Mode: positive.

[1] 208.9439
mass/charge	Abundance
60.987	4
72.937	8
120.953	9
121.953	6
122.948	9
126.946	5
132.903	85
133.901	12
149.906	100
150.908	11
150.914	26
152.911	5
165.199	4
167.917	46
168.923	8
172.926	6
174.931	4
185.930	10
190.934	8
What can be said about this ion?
Likely inorganic or metal-containing ion. It comes off at 0.1 min. Collision energy 15.

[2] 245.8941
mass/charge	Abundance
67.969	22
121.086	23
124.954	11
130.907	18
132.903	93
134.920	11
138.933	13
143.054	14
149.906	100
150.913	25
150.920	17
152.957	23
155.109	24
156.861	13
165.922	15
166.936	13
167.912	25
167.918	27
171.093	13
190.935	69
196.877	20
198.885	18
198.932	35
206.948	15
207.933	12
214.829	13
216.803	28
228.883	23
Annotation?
Likely inorganic or metal-containing ion. This scan alone may not settle the call. It comes off at 0.1 min. Collision energy 15.

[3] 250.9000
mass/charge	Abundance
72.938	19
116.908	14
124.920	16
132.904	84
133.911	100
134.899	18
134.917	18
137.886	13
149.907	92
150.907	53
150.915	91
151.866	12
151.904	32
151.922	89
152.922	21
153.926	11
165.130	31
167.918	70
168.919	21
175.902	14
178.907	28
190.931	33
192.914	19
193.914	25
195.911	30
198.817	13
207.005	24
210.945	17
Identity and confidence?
Likely inorganic or metal-containing ion. This scan alone may not settle the call. It comes off at 0.1 min. Collision energy 15.

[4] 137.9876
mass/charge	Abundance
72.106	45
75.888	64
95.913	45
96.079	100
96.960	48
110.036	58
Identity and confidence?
Likely inorganic or metal-containing ion. This scan alone may not settle the call. It comes off at 0.3 min. Collision energy 15.

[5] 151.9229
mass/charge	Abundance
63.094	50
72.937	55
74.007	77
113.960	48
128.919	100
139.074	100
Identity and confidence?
Likely inorganic or metal-containing ion. This scan alone may not settle the call. It comes off at 0.3 min. Collision energy 15.

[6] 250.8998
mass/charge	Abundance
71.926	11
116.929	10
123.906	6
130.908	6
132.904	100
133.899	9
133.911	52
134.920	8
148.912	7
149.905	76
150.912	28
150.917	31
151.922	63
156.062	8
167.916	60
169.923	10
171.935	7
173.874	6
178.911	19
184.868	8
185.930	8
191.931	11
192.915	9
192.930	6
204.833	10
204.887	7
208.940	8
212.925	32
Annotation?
Likely inorganic or metal-containing ion. This scan alone may not settle the call. It comes off at 0.3 min. Collision energy 15.

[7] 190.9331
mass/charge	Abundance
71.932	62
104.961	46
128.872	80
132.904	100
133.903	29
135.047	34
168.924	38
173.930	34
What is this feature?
Likely inorganic or metal-containing ion. This scan alone may not settle the call. It comes off at 0.3 min. Collision energy 15.

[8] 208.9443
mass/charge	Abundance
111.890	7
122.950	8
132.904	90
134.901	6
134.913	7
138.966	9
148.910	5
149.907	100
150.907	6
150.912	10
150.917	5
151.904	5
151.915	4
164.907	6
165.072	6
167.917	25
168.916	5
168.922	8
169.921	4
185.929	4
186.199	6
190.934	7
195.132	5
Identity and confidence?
Likely inorganic or metal-containing ion. It comes off at 0.4 min. Collision energy 15.

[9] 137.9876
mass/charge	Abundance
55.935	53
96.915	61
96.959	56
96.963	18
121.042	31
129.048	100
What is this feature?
Likely inorganic or metal-containing ion. This scan alone may not settle the call. It comes off at 0.4 min. Collision energy 15.

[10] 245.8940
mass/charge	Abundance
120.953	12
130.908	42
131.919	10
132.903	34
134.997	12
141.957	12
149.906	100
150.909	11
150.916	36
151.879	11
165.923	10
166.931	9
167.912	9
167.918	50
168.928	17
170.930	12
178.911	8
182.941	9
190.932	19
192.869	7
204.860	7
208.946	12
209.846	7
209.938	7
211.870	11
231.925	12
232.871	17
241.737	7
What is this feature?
Likely inorganic or metal-containing ion. This scan alone may not settle the call. It comes off at 0.4 min. Collision energy 15.

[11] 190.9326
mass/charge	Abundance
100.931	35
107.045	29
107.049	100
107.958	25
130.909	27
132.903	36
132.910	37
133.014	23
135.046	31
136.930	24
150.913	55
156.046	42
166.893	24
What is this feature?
Likely inorganic or metal-containing ion. This scan alone may not settle the call. It comes off at 0.5 min. Collision energy 15.

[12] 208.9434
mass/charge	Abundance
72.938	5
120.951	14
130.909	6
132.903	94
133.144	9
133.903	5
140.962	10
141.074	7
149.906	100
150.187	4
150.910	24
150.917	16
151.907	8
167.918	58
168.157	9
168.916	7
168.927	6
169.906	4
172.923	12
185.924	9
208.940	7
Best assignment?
Likely inorganic or metal-containing ion. It comes off at 0.5 min. Collision energy 15.

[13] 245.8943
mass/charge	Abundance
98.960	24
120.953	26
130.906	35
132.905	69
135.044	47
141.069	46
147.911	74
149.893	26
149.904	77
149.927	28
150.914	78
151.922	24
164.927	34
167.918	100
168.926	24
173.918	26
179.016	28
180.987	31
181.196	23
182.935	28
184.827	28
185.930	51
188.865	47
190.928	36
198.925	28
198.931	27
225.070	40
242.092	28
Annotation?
Likely inorganic or metal-containing ion. This scan alone may not settle the call. It comes off at 0.5 min. Collision energy 15.

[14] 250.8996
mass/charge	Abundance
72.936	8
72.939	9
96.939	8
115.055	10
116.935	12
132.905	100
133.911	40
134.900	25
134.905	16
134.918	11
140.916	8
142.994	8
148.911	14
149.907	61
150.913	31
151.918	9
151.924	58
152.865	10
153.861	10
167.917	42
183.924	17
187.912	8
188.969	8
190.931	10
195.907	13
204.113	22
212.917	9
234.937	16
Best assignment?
Likely inorganic or metal-containing ion. This scan alone may not settle the call. It comes off at 0.6 min. Collision energy 15.

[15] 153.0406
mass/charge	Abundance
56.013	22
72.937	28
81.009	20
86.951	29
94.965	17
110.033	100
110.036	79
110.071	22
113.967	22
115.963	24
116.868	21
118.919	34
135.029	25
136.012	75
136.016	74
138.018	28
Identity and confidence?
C5H5N4O2+; most likely C5H4N4O2 as [M+H]+. No structure assigned. It comes off at 1.0 min. Collision energy 15.

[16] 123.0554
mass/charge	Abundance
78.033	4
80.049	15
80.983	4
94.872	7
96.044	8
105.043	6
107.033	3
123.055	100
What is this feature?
[M+H]+ of C6H6N2O; best candidate, uncertain: Nicotinamide, NC(=O)c1cccnc1. It comes off at 1.0 min. Collision energy 15.
Peak assignments: 123.055 C6H7N2O+ (precursor); 96.044 C5H6NO+ (HCN lost); 80.049 C5H6N+ (HNCO lost); 78.033 C5H4N+ (CH3NO lost)
Chance of each structure for C6H6N2O [M+H]+: 51% Nicotinamide, NC(=O)c1cccnc1; 25% Isonicotinamide, NC(=O)c1ccncc1; 24% none of these

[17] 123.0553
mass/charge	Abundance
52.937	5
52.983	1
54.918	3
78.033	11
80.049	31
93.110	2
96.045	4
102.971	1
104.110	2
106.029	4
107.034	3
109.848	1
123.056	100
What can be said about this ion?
Likely Nicotinamide, NC(=O)c1cccnc1 (C6H6N2O, [M+H]+). Class: Pyridines and derivatives. This scan alone may not settle the call. It comes off at 1.1 min. Collision energy 15.
Peak assignments: 123.056 C6H7N2O+ (precursor); 106.029 C6H4NO+ (NH3 lost); 96.045 C5H6NO+ (HCN lost); 80.049 C5H6N+ (HNCO lost); 78.033 C5H4N+ (CH3NO lost)
Chance of each structure for C6H6N2O [M+H]+: 85% Nicotinamide, NC(=O)c1cccnc1; 15% none of these

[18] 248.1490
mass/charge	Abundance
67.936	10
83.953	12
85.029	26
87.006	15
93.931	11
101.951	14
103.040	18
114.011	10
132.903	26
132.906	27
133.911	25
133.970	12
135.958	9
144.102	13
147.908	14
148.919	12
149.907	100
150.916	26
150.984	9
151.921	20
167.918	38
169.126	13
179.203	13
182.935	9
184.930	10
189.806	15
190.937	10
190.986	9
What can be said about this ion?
Best ion formula, uncertain: C11H22NO5+. This scan alone may not settle the call. Much of the strong signal is not assigned to this ion. It comes off at 1.2 min. Collision energy 15.

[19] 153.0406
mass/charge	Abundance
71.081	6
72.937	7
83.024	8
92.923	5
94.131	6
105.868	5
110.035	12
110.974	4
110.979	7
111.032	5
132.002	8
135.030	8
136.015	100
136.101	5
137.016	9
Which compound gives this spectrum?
C5H5N4O2+; most likely C5H4N4O2 as [M+H]+. No structure assigned. It comes off at 1.2 min. Collision energy 15.
Peak assignments: 135.030 C5H3N4O+ (H2O lost); 110.035 C4H4N3O+ (HNCO lost); 83.024 C3H3N2O+ (C2H2N2O lost)
Chance of each structure for C5H4N4O2 [M+H]+: 34% Oxypurinol, O=c1nc2[nH][nH]cc-2c(=O)[nH]1; 4% 3-hydroxy-7H-purin-6-one, O=c1ncn(O)c2nc[nH]c12; 62% none of these

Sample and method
Mass spectrometer: Waters SYNAPT G2-S
